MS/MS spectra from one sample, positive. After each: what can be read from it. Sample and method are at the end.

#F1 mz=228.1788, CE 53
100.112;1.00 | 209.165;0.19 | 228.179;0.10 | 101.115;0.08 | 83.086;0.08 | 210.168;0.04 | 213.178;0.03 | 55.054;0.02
[M+H]+ of C12H22N2O2; best candidate, uncertain: 1,8-diazacyclotetradecane-2,7-dione, O=C1CCCCC(=O)NCCCCCCN1. The selected precursor is its M+1 isotope peak. RT = 31.6 min

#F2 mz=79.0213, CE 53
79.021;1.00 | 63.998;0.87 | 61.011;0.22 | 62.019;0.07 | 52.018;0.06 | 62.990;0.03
Likely Dimethyl sulfoxide, C[S+](C)[O-] or a close isomer (C2H6OS, [M+H]+). RT = 31.7 min.
Structure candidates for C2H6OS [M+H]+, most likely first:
- 39% Dimethyl sulfoxide, C[S+](C)[O-]
- 61% other
Fragment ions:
- 61.011 = C2H5S+
- 79.021 = C2H7OS+ precursor

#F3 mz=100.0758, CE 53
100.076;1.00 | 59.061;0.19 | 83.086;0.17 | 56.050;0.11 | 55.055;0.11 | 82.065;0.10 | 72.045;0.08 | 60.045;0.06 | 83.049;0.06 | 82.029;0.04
Composition C5H10NO+; not identified further. RT = 31.7 min.
Fragment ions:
- 55.055 = C4H7+
- 56.050 = C3H6N+
- 60.045 = C2H6NO+
- 72.045 = C3H6NO+
- 82.065 = C5H8N+
- 83.049 = C5H7O+
- 100.076 = C5H10NO+ precursor

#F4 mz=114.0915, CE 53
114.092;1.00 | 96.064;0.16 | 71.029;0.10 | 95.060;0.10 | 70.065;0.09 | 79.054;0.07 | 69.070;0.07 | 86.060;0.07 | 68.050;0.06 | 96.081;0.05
Composition C6H12NO+; not identified further. RT = 31.7 min.
Structure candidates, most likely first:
- 30% Aminocaproic acid, NCCCCCC(=O)O as [M+H-H2O]+
- 9% Caprolactam, OC1=NCCCCC1 as [M+H]+
- 9% Leucine, CC(C)CC(N)C(=O)O as [M+H-H2O]+
- 52% other
Fragment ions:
- 68.050 = C4H6N+
- 69.070 = C5H9+
- 70.065 = C4H8N+
- 79.054 = C6H7+
- 86.060 = C4H8NO+
- 96.081 = C6H10N+
- 114.092 = C6H12NO+ precursor

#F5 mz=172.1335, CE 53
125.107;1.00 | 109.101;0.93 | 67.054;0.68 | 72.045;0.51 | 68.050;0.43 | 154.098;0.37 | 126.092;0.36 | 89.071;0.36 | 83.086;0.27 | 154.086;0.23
C9H18NO2+; most likely C9H17NO2 as [M+H]+. No structure assigned. The spectrum may be mixed. RT = 31.7 min.
Structure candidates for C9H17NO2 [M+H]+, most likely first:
- 30% gabapentin, NCC1(CC(=O)O)CCCCC1
- 8% 2-aminonon-8-enoic acid, C=CCCCCCC(N)C(=O)O
- 8% NC(CC1CCCCC1)C(=O)O
- 5% 5-butylpyrrolidine-2-carboxylic acid, CCCCC1CCC(C(=O)O)N1
- 49% other
Fragment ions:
- 67.054 = C5H7+
- 68.050 = C4H6N+
- 72.045 = C3H6NO+
- 83.086 = C6H11+
- 109.101 = C8H13+
- 126.092 = C7H12NO+

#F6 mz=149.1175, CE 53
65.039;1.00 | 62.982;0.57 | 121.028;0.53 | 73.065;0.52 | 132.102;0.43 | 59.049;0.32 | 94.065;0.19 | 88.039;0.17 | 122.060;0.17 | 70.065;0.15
By mass alone: 73.065 C4H9O+, 70.065 C4H8N+, 59.049 C3H7O+. The spectrum may be mixed. RT = 31.7 min

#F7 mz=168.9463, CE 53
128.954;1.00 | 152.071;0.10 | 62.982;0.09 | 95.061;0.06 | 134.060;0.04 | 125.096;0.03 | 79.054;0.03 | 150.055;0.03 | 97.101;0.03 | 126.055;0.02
Unassigned. RT = 31.7 min

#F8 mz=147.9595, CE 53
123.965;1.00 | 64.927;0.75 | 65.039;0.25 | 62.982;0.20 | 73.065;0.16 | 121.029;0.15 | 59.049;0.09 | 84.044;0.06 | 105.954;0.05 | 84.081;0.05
No confident match or formula. RT = 31.7 min

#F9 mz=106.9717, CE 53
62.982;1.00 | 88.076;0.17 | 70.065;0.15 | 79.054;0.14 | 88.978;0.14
Losses from the precursor: CO2 to 62.982. RT = 31.7 min

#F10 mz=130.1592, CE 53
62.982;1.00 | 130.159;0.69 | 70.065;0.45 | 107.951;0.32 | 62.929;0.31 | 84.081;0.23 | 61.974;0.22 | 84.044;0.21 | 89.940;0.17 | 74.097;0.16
Ion formula probably C8H20N+. The spectrum may be mixed. RT = 31.7 min

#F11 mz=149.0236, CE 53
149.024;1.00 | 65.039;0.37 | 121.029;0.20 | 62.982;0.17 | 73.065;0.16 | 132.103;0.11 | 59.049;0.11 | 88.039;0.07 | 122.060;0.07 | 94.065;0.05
Losses from the precursor: CO to 121.029. By mass alone: 88.039 C3H6NO2+. The spectrum may be mixed. RT = 31.8 min

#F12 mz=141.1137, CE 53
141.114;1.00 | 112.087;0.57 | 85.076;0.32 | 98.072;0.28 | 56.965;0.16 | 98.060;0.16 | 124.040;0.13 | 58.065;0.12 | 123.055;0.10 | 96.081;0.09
C6H13N4+; most likely C6H12N4 as [M+H]+. No structure assigned. This spectrum alone may not be enough to confirm it. RT = 31.8 min.
Structure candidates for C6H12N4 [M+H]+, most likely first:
- 47% Methenamine, C1N2CN3CN1CN(C2)C3
- 8% 1,3,5,7-tetrazatricyclo[5.1.1.13,5]decane, C1N2CN1CN1CN(C1)C2
- 4% 1,2,3,4,5,6,7,8-octahydropyrazino[2,3-b]pyrazine, C1CNC2=C(N1)NCCN2
- 3% 1,3,5-triazatricyclo[3.3.1.03,7]nonan-7-amine, NC12CN3CN(CN1C3)C2
- 38% other
Fragment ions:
- 58.065 = C3H8N+
- 85.076 = C4H9N2+
- 98.072 = C4H8N3+
- 112.087 = C5H10N3+
- 141.114 = C6H13N4+ precursor

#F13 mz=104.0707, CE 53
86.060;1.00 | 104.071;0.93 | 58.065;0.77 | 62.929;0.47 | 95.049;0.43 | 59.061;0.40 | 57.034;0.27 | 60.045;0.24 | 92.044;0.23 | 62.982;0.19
C4H10NO2+; most likely C4H9NO2 as [M+H]+. No structure assigned. RT = 31.8 min

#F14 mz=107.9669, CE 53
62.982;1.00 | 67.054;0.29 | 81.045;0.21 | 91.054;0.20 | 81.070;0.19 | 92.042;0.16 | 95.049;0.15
Unknown. RT = 31.9 min

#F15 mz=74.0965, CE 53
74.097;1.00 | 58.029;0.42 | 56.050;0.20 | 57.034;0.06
Ion formula probably C4H12N+. RT = 31.9 min

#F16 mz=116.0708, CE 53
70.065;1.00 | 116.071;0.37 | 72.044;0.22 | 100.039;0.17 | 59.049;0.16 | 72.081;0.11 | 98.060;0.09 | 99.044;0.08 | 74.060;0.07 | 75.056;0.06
Likely Proline, O=C(O)C1CCCN1 (C5H9NO2, [M+H]+). Class: Carboxylic acids and derivatives. RT = 31.9 min.
Structure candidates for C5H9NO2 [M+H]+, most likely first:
- 72% Proline, O=C(O)C1CCCN1
- 4% Allylglycine, C=CCC(N)C(=O)O
- 24% other
Fragment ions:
- 59.049 = C3H7O+
- 70.065 = C4H8N+ pyrrolinium (proline/pyrrolidine immonium)
- 72.044 = C3H6NO+
- 72.081 = C4H10N+
- 74.060 = C3H8NO+
- 98.060 = C5H8NO+
- 99.044 = C5H7O2+
- 100.039 = C4H6NO2+
- 116.071 = C5H10NO2+ precursor

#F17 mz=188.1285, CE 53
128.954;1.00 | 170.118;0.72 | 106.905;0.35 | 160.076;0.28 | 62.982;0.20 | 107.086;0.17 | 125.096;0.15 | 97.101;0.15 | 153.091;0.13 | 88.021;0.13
Composition C9H18NO3+; not identified further. RT = 31.9 min

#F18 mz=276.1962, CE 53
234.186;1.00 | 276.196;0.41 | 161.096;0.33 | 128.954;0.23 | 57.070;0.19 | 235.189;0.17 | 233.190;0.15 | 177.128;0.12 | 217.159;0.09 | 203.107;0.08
C17H26NO2+; most likely C17H25NO2 as [M+H]+. No structure assigned. RT = 31.9 min.
Fragment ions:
- 57.070 = C4H9+
- 161.096 = C11H13O+
- 177.128 = C12H17O+
- 203.107 = C13H15O2+
- 217.159 = C15H21O+
- 233.190 = C16H25O+
- 234.186 = C15H24NO+
- 276.196 = C17H26NO2+ precursor

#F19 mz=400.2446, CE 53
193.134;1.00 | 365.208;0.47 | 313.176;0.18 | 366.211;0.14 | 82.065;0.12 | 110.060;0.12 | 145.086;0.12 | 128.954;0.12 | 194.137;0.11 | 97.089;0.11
C19H34N3O6+; most likely C19H30N2O6 as [M+NH4]+. No structure assigned. RT = 31.9 min.
Fragment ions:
- 82.065 = C5H8N+
- 110.060 = C6H8NO+
- 145.086 = C7H13O3+
- 193.134 = C11H17N2O+
- 313.176 = C15H25N2O5+
- 365.208 = C19H29N2O5+

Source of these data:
Source given for the study: Mus musculus
MS platform: Thermo Q Exactive Orbitrap
Run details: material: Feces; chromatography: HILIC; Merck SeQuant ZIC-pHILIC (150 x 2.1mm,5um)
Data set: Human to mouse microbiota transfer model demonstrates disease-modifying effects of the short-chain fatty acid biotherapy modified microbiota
